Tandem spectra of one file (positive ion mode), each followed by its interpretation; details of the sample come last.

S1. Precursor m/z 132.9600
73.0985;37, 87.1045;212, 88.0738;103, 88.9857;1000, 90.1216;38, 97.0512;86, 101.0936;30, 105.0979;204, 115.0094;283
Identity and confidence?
Likely inorganic or metal-containing ion. A better scan would help confirm this. Estimated probability 0.78. It comes off at 6.2 min.

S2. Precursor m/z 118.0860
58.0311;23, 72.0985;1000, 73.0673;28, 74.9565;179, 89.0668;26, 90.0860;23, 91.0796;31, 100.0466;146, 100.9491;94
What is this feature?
Ion formula probably C5H12NO2+. Much of the strong signal is not assigned to this ion. It comes off at 6.2 min.

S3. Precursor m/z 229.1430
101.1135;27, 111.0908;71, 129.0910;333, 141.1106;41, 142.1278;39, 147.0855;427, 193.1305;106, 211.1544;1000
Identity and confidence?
Ion formula probably C12H21O4+. A better scan would help confirm this. Much of the strong signal is not assigned to this ion. It comes off at 6.2 min.

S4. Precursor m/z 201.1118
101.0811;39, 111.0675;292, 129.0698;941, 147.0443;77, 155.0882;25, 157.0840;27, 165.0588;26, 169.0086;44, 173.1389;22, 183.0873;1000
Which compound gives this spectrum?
Ion formula probably C10H17O4+. A better scan would help confirm this. Much of the strong signal is not assigned to this ion. It comes off at 6.2 min.

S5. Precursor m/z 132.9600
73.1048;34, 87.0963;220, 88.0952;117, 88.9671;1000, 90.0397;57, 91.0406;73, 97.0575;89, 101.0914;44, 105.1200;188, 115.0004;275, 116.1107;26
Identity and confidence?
Likely inorganic or metal-containing ion. A better scan would help confirm this. Estimated probability 0.78. It comes off at 6.2 min.

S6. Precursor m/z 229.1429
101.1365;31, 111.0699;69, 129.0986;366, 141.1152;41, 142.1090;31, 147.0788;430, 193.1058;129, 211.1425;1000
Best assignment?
Ion formula probably C12H21O4+. Much of the strong signal is not assigned to this ion. It comes off at 6.2 min.

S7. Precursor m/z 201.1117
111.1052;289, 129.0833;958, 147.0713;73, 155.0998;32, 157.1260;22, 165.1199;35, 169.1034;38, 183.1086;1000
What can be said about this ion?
Ion formula probably C10H17O4+. A better scan would help confirm this. Much of the strong signal is not assigned to this ion. It comes off at 6.2 min.

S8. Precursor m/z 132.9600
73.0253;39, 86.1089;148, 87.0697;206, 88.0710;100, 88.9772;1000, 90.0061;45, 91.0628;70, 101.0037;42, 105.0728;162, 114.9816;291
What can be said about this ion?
Likely inorganic or metal-containing ion. A better scan would help confirm this. Estimated probability 0.78. It comes off at 6.2 min.

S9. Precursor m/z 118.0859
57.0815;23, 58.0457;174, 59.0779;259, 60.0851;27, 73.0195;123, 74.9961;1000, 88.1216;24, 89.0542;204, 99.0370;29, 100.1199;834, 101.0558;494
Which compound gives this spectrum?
Ion formula probably C5H12NO2+. A better scan would help confirm this. Much of the strong signal is not assigned to this ion. It comes off at 6.2 min.

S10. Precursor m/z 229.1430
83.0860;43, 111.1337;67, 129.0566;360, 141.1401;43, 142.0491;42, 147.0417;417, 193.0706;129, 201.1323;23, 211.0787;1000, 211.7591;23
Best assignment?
Ion formula probably C12H21O4+. A better scan would help confirm this. Much of the strong signal is not assigned to this ion. It comes off at 6.2 min.

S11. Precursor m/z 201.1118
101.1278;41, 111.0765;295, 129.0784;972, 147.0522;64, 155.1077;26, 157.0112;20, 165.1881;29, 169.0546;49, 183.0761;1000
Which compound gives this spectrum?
Ion formula probably C10H17O4+. A better scan would help confirm this. Much of the strong signal is not assigned to this ion. It comes off at 6.2 min.

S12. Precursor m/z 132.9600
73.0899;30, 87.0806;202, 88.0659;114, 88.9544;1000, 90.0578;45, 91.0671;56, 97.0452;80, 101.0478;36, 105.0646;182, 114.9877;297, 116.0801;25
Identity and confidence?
Likely inorganic or metal-containing ion. A better scan would help confirm this. Estimated probability 0.78. It comes off at 6.2 min.

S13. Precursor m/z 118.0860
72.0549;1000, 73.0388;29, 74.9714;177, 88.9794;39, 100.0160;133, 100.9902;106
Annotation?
Ion formula probably C5H12NO2+. Much of the strong signal is not assigned to this ion. It comes off at 6.2 min.

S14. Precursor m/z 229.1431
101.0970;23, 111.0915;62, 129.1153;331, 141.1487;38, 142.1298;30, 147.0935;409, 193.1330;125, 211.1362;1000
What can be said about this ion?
Ion formula probably C12H21O4+. A better scan would help confirm this. It comes off at 6.3 min.

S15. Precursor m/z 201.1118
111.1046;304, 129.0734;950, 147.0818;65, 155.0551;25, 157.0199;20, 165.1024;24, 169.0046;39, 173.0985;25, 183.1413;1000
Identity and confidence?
Ion formula probably C10H17O4+. A better scan would help confirm this. Much of the strong signal is not assigned to this ion. It comes off at 6.3 min.

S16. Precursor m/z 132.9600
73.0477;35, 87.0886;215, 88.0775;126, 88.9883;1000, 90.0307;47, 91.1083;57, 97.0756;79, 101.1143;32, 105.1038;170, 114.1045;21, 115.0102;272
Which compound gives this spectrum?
Likely inorganic or metal-containing ion. A better scan would help confirm this. Estimated probability 0.78. It comes off at 6.3 min.

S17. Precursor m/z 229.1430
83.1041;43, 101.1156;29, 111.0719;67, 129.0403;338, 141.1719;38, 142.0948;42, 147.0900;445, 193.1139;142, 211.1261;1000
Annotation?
Ion formula probably C12H21O4+. A better scan would help confirm this. Much of the strong signal is not assigned to this ion. It comes off at 6.3 min.

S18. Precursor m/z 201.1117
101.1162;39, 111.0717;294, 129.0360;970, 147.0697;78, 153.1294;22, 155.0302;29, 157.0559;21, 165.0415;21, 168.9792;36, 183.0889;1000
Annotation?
Ion formula probably C10H17O4+. A better scan would help confirm this. Much of the strong signal is not assigned to this ion. It comes off at 6.3 min.

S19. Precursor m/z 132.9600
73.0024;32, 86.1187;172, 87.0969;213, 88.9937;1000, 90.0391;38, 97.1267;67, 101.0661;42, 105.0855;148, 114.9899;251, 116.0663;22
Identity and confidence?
Likely inorganic or metal-containing ion. A better scan would help confirm this. Estimated probability 0.78. It comes off at 6.3 min.

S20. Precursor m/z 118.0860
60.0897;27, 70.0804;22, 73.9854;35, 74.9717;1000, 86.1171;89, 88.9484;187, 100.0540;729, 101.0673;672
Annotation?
Ion formula probably C5H12NO2+. A better scan would help confirm this. Much of the strong signal is not assigned to this ion. It comes off at 6.3 min.

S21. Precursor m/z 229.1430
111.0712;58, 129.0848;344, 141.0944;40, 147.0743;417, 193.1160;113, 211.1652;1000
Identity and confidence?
Ion formula probably C12H21O4+. A better scan would help confirm this. Much of the strong signal is not assigned to this ion. It comes off at 6.3 min.

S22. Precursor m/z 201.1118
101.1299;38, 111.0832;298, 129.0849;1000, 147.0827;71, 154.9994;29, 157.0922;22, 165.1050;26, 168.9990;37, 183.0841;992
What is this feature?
Ion formula probably C10H17O4+. A better scan would help confirm this. Much of the strong signal is not assigned to this ion. It comes off at 6.3 min.

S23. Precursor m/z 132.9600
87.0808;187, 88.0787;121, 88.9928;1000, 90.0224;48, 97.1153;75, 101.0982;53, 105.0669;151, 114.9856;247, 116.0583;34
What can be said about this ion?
Likely inorganic or metal-containing ion. A better scan would help confirm this. Estimated probability 0.78. It comes off at 6.3 min.

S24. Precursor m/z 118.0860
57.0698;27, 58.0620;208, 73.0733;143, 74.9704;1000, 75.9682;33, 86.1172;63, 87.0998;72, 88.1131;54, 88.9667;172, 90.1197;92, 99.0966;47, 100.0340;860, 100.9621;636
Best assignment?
Ion formula probably C5H12NO2+. A better scan would help confirm this. Much of the strong signal is not assigned to this ion. It comes off at 6.3 min.

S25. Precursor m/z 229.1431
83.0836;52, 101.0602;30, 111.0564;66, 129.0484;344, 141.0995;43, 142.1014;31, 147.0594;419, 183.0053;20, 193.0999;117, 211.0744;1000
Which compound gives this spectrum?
Ion formula C12H21O4+; adduct and structure open. A better scan would help confirm this. Much of the strong signal is not assigned to this ion. It comes off at 6.3 min.

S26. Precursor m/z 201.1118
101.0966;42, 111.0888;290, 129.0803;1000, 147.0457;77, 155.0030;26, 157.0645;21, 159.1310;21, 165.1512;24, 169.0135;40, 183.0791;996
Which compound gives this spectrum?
Ion formula probably C10H17O4+. A better scan would help confirm this. Much of the strong signal is not assigned to this ion. It comes off at 6.3 min.

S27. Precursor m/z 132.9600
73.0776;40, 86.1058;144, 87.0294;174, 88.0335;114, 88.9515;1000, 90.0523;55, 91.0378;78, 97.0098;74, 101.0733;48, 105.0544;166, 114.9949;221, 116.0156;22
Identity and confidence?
Likely inorganic or metal-containing ion. A better scan would help confirm this. Estimated probability 0.78. It comes off at 6.3 min.

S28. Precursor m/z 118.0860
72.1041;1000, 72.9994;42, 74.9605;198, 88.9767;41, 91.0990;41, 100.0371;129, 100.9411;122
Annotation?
Ion formula probably C5H12NO2+. Much of the strong signal is not assigned to this ion. It comes off at 6.3 min.

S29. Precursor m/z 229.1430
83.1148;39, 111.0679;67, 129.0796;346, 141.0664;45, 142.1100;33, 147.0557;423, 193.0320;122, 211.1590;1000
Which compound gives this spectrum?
Ion formula probably C12H21O4+. A better scan would help confirm this. Much of the strong signal is not assigned to this ion. It comes off at 6.3 min.

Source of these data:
Instrument: LTQ Orbitrap Velos (Thermo Scientific)
Run type: pooled QC
Project: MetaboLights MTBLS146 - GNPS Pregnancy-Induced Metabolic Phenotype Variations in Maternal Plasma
